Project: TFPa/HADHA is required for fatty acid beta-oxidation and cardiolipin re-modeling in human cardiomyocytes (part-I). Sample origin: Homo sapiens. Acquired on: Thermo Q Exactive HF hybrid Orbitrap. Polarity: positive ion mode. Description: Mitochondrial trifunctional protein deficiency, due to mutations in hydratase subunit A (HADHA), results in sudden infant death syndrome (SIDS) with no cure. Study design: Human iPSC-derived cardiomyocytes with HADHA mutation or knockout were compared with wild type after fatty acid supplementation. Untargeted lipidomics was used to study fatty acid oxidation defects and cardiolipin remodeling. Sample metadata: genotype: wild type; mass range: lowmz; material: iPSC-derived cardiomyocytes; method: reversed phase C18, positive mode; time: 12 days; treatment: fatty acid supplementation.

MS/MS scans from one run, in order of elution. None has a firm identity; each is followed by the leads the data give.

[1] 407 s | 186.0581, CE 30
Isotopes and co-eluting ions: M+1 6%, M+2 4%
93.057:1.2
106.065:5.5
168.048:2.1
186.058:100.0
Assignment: Ion formula probably C8H12NO2S+. This spectrum alone may not be enough to confirm it.
Peaks: 93.057 = C6H7N+•; 106.065 = C7H8N+ (loss of CH4O2S); 168.048 = C8H10NOS+ (loss of H2O); 186.058 = C8H12NO2S+ precursor

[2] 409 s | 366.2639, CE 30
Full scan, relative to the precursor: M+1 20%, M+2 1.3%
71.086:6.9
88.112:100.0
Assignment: Ion formula probably C21H36NO4+.
Peaks: 71.086 = C5H11+; 88.112 = C5H14N+

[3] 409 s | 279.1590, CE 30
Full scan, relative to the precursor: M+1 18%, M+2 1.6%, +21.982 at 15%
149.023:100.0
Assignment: Tentatively Dibutyl phthalate, CCCCOC(=O)c1ccccc1C(=O)OCCCC or a related isomer (C16H22O4, [M+H]+). Likely class: Benzene and substituted derivatives.
Peaks: 149.023 = C8H5O3+
Chance of each structure for C16H22O4 [M+H]+: Dibutyl phthalate, CCCCOC(=O)c1ccccc1C(=O)OCCCC: 44%; Diisobutyl phthalate, CC(C)COC(=O)c1ccccc1C(=O)OCC(C)C: 6%; Octyl hydrogen phthalate, CCCCCCCCOC(=O)c1ccccc1C(=O)O: 5%; something else: 45%

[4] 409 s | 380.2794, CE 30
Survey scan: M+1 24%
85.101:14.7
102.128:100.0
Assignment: Ion formula probably C22H38NO4+.
Peaks: 85.101 = C6H13+; 102.128 = C6H16N+

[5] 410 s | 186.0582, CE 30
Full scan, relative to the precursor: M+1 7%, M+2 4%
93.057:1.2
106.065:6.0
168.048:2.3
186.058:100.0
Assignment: Ion formula probably C8H12NO2S+. This spectrum alone may not be enough to confirm it.
Peaks: 93.057 = C6H7N+•; 106.065 = C7H8N+ (loss of CH4O2S); 168.048 = C8H10NOS+ (loss of H2O); 186.058 = C8H12NO2S+ precursor

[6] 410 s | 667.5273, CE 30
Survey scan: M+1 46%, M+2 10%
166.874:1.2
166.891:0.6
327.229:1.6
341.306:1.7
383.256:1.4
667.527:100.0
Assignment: Ion formula probably C41H72NaO5+.
Peaks: 327.229 = C20H32NaO2+; 341.306 = C21H41O3+; 383.256 = C23H36NaO3+; 667.527 = C41H72NaO5+ precursor

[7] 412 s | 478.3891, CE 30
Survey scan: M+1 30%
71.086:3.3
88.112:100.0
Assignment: Ion formula probably C29H52NO4+.
Peaks: 88.112 = C5H14N+

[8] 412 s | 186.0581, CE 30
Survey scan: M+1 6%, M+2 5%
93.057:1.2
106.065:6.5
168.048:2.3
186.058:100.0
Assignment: Ion formula probably C8H12NO2S+. This spectrum alone may not be enough to confirm it.
Peaks: 93.057 = C6H7N+•; 106.065 = C7H8N+ (loss of CH4O2S); 168.048 = C8H10NOS+ (loss of H2O); 186.058 = C8H12NO2S+ precursor

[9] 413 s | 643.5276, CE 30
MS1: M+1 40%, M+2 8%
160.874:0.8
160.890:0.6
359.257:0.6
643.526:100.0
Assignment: Composition C39H72NaO5+; not identified further. This scan alone may not settle the call.

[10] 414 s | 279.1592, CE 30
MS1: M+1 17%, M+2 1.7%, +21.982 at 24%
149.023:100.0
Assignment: Tentatively Dibutyl phthalate, CCCCOC(=O)c1ccccc1C(=O)OCCCC or a related isomer (C16H22O4, [M+H]+).
Peaks: 149.023 = C8H5O3+
Chance of each structure for C16H22O4 [M+H]+: Dibutyl phthalate, CCCCOC(=O)c1ccccc1C(=O)OCCCC: 44%; Diisobutyl phthalate, CC(C)COC(=O)c1ccccc1C(=O)OCC(C)C: 5%; Octyl hydrogen phthalate, CCCCCCCCOC(=O)c1ccccc1C(=O)O: 5%; something else: 46%

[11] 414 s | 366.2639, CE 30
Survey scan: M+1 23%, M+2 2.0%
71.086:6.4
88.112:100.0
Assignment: Ion formula probably C21H36NO4+.
Peaks: 71.086 = C5H11+; 88.112 = C5H14N+

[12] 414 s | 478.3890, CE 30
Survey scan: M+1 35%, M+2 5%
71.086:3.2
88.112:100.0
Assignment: Ion formula probably C29H52NO4+.
Peaks: 88.112 = C5H14N+

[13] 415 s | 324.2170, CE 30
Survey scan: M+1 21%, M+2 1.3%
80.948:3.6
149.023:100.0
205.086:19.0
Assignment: Composition C18H30NO4+; not identified further. This scan alone may not settle the call.
Peaks: 149.023 = C8H5O3+

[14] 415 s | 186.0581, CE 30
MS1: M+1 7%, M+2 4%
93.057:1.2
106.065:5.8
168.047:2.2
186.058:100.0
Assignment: Ion formula probably C8H12NO2S+. This spectrum alone may not be enough to confirm it.
Peaks: 93.057 = C6H7N+•; 106.065 = C7H8N+ (loss of CH4O2S); 168.047 = C8H10NOS+ (loss of H2O); 186.058 = C8H12NO2S+ precursor

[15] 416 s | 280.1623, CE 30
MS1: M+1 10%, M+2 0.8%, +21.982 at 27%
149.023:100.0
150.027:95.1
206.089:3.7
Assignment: Tentatively Dibutyl phthalate, CCCCOC(=O)c1ccccc1C(=O)OCCCC or a related isomer (C16H22O4, [M+H]+). What was isolated is the M+1 isotope of that ion.
